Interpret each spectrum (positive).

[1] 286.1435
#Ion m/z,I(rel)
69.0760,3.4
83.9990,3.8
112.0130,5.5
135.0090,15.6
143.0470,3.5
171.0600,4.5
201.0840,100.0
Ion formula C17H20NO3+; adduct and structure open. A better scan would help confirm this. Some main peaks are unassigned, so the spectrum may be mixed. Observed at 655 s.

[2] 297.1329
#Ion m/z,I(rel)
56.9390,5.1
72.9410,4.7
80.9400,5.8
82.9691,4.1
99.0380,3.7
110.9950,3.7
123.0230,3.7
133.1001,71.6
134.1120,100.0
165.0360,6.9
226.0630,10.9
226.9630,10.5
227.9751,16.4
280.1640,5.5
Best ion formula, uncertain: C15H21O6+. Another ion of the same compound would help confirm this. Some main peaks are unassigned, so the spectrum may be mixed. Observed at 655 s.

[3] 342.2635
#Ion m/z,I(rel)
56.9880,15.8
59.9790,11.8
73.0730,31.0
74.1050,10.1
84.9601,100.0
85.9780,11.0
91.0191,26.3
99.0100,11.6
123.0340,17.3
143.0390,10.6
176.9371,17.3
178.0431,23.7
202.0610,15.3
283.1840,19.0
Ion formula C19H36NO4+; adduct and structure open. A better scan would help confirm this. Some main peaks are unassigned, so the spectrum may be mixed. Observed at 655 s.

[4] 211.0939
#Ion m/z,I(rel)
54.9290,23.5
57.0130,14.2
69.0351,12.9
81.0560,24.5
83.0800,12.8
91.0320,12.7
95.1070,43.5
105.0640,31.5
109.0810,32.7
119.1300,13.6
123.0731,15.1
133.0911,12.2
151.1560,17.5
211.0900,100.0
Unknown. Observed at 655 s.

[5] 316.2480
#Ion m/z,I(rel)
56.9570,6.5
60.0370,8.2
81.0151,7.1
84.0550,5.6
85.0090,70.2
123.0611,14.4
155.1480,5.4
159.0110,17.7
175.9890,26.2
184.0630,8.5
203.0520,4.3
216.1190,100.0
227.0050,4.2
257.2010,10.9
Ion formula C17H34NO4+; adduct and structure open. A better scan would help confirm this. Some main peaks are unassigned, so the spectrum may be mixed. Observed at 656 s.

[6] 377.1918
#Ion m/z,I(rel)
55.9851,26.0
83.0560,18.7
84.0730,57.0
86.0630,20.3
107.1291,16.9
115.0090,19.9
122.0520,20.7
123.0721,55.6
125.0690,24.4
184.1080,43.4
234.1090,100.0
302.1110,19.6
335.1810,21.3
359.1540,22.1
Mass differences fit C2H2O to 335.1810. Observed at 656 s.

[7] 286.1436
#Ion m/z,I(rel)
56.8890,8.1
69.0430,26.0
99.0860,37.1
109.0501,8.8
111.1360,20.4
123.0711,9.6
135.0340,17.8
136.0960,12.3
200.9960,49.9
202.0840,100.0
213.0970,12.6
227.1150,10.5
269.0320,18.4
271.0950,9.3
Best ion formula, uncertain: C17H20NO3+. Some main peaks are unassigned, so the spectrum may be mixed. Observed at 656 s.

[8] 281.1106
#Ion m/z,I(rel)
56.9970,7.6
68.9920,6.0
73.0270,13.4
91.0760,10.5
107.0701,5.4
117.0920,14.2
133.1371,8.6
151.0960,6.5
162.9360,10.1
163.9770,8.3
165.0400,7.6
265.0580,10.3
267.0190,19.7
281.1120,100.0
Not annotated. Observed at 656 s.

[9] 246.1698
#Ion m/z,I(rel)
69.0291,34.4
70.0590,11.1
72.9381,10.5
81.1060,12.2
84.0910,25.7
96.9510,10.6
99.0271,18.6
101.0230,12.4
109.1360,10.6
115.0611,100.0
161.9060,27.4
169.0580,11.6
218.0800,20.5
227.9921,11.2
Best ion formula, uncertain: C12H24NO4+. Some main peaks are unassigned, so the spectrum may be mixed. Observed at 656 s.

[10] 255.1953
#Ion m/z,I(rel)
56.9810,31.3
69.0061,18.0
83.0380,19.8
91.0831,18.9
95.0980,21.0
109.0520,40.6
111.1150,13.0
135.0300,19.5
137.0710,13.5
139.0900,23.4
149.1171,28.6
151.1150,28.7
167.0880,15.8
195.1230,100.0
Best ion formula, uncertain: C15H27O3+. A better scan would help confirm this. Some main peaks are unassigned, so the spectrum may be mixed. Observed at 656 s.

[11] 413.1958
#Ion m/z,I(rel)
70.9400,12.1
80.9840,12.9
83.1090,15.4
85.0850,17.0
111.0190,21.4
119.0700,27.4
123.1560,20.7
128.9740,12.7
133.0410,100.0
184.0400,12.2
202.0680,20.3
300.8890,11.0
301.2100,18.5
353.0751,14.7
Unknown. Observed at 656 s.

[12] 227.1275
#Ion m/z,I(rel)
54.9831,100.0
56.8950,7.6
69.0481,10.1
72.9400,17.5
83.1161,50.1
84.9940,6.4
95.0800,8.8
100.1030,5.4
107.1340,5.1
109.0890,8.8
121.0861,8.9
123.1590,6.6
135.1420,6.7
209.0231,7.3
Ion formula C12H19O4+; adduct and structure open. A better scan would help confirm this. Some main peaks are unassigned, so the spectrum may be mixed. Observed at 657 s.

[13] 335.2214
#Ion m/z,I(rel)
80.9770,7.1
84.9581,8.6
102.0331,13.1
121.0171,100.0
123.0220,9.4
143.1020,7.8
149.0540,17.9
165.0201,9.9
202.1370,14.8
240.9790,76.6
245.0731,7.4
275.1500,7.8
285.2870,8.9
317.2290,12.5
Best ion formula, uncertain: C20H31O4+. Observed at 658 s.

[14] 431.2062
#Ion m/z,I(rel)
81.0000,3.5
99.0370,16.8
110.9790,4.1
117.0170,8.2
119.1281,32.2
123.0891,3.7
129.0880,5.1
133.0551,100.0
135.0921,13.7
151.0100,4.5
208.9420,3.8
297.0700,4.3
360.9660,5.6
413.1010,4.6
Ion formula C24H31O7+; adduct and structure open. A better scan would help confirm this. Some main peaks are unassigned, so the spectrum may be mixed. Observed at 658 s.

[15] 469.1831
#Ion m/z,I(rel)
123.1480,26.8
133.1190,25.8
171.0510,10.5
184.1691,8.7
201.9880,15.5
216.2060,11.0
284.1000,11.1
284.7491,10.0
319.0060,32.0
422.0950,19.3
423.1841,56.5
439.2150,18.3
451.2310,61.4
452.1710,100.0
Best ion formula, uncertain: C24H30NaO8+. Observed at 658 s.

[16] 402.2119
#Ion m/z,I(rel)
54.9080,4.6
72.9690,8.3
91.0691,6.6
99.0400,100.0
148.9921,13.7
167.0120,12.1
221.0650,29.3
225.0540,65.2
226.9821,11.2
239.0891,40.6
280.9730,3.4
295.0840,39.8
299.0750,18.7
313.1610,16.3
Reads as siloxane background ion. A better scan would help confirm this. (p = 0.93). Observed at 658 s.

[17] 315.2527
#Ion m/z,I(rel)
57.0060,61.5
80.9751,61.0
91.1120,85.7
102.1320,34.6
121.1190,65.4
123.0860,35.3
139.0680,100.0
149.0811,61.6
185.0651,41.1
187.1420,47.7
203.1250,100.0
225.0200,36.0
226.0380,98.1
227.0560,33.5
Best ion formula, uncertain: C18H35O4+. Some main peaks are unassigned, so the spectrum may be mixed. Observed at 658 s.

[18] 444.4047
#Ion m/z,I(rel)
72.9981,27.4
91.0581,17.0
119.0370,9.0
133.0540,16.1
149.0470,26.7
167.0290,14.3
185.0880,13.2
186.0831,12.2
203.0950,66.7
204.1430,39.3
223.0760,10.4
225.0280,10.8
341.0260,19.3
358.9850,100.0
Best ion formula, uncertain: C26H54NO4+. Some main peaks are unassigned, so the spectrum may be mixed. Observed at 658 s.

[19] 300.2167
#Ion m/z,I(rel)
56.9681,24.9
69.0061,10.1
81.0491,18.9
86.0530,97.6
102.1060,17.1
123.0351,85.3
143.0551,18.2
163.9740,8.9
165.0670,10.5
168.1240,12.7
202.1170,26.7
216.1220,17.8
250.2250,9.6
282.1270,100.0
Best ion formula, uncertain: C16H30NO4+. A better scan would help confirm this. Some main peaks are unassigned, so the spectrum may be mixed. Observed at 659 s.

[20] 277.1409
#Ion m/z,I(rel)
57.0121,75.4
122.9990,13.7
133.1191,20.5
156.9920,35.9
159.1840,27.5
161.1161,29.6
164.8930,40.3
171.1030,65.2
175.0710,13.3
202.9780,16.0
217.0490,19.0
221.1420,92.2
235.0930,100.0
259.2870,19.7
Best ion formula, uncertain: C14H22NaO4+. Some main peaks are unassigned, so the spectrum may be mixed. Observed at 659 s.

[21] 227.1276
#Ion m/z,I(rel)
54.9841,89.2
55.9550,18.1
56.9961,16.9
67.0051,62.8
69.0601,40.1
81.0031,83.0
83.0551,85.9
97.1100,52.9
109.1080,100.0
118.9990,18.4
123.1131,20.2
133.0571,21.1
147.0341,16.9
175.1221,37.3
Ion formula C12H19O4+; adduct and structure open. A better scan would help confirm this. Some main peaks are unassigned, so the spectrum may be mixed. Observed at 659 s.

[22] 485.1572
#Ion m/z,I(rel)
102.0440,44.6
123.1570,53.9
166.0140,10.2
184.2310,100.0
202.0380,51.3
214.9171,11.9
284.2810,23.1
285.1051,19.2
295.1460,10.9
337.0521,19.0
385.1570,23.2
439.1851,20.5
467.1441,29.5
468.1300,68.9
Mass differences fit NH3 to 468.1300, H2O to 467.1441. Observed at 659 s.

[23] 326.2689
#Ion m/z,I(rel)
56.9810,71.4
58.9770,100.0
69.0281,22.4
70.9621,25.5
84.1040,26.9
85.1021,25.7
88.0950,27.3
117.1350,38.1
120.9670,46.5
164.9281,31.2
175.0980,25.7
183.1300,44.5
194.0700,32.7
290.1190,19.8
Best ion formula, uncertain: C19H36NO3+. Some main peaks are unassigned, so the spectrum may be mixed. Observed at 659 s.

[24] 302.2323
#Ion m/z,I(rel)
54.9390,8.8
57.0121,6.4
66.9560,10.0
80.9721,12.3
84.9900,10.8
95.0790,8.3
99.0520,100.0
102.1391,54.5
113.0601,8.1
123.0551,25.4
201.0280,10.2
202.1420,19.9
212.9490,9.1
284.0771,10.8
Best ion formula, uncertain: C16H32NO4+. A better scan would help confirm this. Observed at 659 s.

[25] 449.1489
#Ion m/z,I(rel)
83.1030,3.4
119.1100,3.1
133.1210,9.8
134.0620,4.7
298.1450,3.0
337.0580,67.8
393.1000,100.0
Ranked ion formulas (unconfirmed): C20H25N4O6S+ (77% of fragment height). Top candidate: [M+H]+ of C20H24N4O6S. Under C20H25N4O6S+: main product ions: 337.0580 C13H13N4O5S+, 133.1210 C7H17O2+. Observed at 661 s.

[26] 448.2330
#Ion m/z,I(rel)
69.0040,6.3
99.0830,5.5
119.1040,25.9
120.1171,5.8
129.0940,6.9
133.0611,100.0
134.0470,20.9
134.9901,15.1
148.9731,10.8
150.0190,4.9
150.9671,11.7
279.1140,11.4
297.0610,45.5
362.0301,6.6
Best ion formula, uncertain: C24H34NO7+. A better scan would help confirm this. Some main peaks are unassigned, so the spectrum may be mixed. Observed at 661 s.

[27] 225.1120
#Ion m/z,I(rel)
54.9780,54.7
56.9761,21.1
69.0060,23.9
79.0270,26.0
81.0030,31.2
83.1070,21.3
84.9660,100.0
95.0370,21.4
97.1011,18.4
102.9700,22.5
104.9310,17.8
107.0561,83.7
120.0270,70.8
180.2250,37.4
Ion formula C12H17O4+; adduct and structure open. A better scan would help confirm this. Some main peaks are unassigned, so the spectrum may be mixed. Observed at 661 s.

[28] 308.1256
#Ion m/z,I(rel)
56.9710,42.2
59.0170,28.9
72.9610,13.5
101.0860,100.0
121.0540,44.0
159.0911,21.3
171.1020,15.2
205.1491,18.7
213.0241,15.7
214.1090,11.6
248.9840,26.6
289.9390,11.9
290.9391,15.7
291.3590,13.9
Ion formula C17H19NNaO3+; adduct and structure open. Another ion of the same compound would help confirm this. Observed at 661 s.

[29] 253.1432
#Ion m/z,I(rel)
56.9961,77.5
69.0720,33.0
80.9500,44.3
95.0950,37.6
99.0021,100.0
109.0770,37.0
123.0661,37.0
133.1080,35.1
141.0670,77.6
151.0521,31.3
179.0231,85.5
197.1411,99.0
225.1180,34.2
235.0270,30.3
No annotation. Observed at 661 s.

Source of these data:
Species: Homo sapiens
Mass spectrometer: Orbitrap Eclipse
Material: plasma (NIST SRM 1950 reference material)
Method: MS/MS in quadrupole linear ion trap
Study: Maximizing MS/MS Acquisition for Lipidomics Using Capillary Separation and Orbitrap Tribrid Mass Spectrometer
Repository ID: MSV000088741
